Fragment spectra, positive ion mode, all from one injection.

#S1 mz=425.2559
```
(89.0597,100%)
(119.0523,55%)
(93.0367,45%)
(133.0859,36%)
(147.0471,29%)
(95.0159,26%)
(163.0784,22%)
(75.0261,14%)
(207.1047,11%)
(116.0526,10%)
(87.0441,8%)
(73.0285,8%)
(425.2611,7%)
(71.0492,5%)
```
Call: Candidate ion formulas, none certain: C20H41O7S+ (score 0.74, explains 93%). If right, neutral C20H40O7S, [M+H]+. If C20H41O7S+: fragment formulas: 207.1047 C9H19O3S+, 163.0784 C7H15O2S+, 147.0471 C6H11O2S+, 133.0859 C6H13O3+, 119.0523 C5H11OS+, 95.0159 C2H7O2S+, 93.0367 C3H9OS+, 89.0597 C4H9O2+, 87.0441 C4H7O2+, 75.0261 C3H7S+, 73.0285 C3H5O2+, 71.0492 C4H7O+. Elutes at 3.9 min.

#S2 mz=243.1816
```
(183.1492,100%) (C10H19N2O+ loss of CH4N2O)
(155.1065,75%) (C9H15O2+ loss of C2H8N4)
(114.1277,32%) (C7H16N+)
(95.0855,26%) (C7H11+)
(137.0961,15%) (C9H13O+)
(207.1375,15%) (C11H17N3O+•)
(140.1434,15%) (C9H18N+)
(109.1012,14%) (C8H13+)
(119.0855,12%) (C9H11+)
(81.0699,10%) (C6H9+)
(90.0549,10%) (C3H8NO2+)
(93.0699,9%) (C7H9+)
(123.1168,9%) (C9H15+)
(140.1069,8%) (C8H14NO+)
```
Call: Best ion formula, uncertain: C11H23N4O2+. This spectrum alone may not be enough to confirm it. Elutes at 3.9 min.
Candidates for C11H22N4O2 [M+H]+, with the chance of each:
  CC(C)=CCN=C(N)NCCCC(N)C(=O)O 0.30
  something else 0.70

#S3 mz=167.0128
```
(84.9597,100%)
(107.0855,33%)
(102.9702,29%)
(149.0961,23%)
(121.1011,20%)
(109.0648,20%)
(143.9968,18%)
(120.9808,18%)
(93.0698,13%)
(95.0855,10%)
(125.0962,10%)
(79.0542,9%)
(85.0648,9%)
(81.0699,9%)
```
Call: Reads as inorganic or metal-containing ion. This scan alone may not settle the call. Elutes at 3.9 min.

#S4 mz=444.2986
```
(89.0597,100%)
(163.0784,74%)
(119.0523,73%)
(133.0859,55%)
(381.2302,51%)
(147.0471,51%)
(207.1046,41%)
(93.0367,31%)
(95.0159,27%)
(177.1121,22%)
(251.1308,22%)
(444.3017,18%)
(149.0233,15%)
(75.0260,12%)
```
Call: Fragments with one fitting formula: 133.0859 C6H13O3+, 89.0597 C4H9O2+. Possible markers: 133.0859 (polyethylene glycol unit), 89.0597 (polyethylene glycol unit). Elutes at 3.8 min.

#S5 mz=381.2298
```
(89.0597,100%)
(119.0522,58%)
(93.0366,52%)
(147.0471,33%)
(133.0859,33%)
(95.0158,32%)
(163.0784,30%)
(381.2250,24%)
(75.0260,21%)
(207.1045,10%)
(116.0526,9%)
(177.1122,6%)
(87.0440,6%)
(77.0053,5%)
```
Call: Candidate ion formulas, none certain: C18H37O6S+ (score 0.74, explains 94%). If right, neutral C18H36O6S, [M+H]+. If C18H37O6S+: fragments: 207.1045 C9H19O3S+, 177.1122 C8H17O4+, 163.0784 C7H15O2S+, 147.0471 C6H11O2S+, 133.0859 C6H13O3+, 119.0522 C5H11OS+, 95.0158 C2H7O2S+, 93.0366 C3H9OS+, 89.0597 C4H9O2+, 87.0440 C4H7O2+, 77.0053 C2H5OS+, 75.0260 C3H7S+. Elutes at 3.8 min.

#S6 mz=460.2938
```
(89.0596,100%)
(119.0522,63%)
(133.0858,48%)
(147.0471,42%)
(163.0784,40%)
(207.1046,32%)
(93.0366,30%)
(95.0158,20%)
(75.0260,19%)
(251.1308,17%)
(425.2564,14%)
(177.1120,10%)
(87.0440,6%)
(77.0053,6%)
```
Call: Losses from the precursor: H2O + NH3 to 425.2564. Fragments with one fitting formula: 133.0858 C6H13O3+, 89.0596 C4H9O2+, 87.0440 C4H7O2+. Possible markers: 133.0858 (polyethylene glycol unit), 89.0596 (polyethylene glycol unit). Elutes at 3.9 min.

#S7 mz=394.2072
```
(248.1394,100%)
(213.1118,95%) (C11H17O4+)
(359.1694,91%) (C17H27O8+ loss of H2O + NH3)
(125.0961,86%) (C8H13O+)
(231.1218,58%) (C11H19O5+)
(103.0390,47%) (C4H7O3+)
(89.0597,46%) (C4H9O2+)
(99.0441,43%) (C5H7O2+)
(111.0805,36%) (C7H11O+)
(107.0855,35%) (C8H11+)
(175.0964,35%) (C8H15O4+)
(87.0440,34%) (C4H7O2+)
(109.0648,32%) (C7H9O+)
(185.0810,30%) (C9H13O4+)
```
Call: Likely formula C17H28O9 ([M+NH4]+, ion C17H32NO9+). Elutes at 3.9 min.

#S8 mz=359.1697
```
(83.0855,100%) (C6H11+)
(359.1703,96%) (precursor)
(175.0965,91%) (C8H15O4+)
(102.0913,75%)
(101.0597,69%) (C5H9O2+)
(111.0440,67%) (C6H7O2+)
(111.0804,59%) (C7H11O+)
(129.0545,59%) (C6H9O3+)
(256.2271,53%)
(213.1119,47%) (C11H17O4+)
(255.2146,33%)
(55.0545,31%) (C4H7+)
(147.0651,27%) (C6H11O4+)
(157.0859,25%) (C8H13O3+)
```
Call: Best ion formula, uncertain: C17H27O8+. Elutes at 3.8 min.

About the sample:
Source given for the study: built environment
Instrument: Q Exactive
This injection: setting: teaching building; method: C18 positive ESI Q Exactive Plus; extract: 50% ethanol; surface location: stair_handrail; material: metal surface swab
Study: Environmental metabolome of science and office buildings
